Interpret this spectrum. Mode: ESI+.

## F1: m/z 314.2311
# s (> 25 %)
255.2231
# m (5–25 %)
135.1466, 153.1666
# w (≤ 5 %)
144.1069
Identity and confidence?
Tentative composition C17H32NO4+. A better scan would help confirm this. Much of the strong signal is not assigned to this ion. It comes off at 641 s.

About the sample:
Organism: Homo sapiens
Acquired on: LTQ Orbitrap Velos (Thermo Scientific)
Preparation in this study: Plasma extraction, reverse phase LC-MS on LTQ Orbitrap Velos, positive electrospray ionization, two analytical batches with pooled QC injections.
This injection: material: maternal plasma
Title: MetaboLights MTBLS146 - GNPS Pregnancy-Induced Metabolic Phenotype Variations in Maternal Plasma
Keywords: Homo sapiens
MassIVE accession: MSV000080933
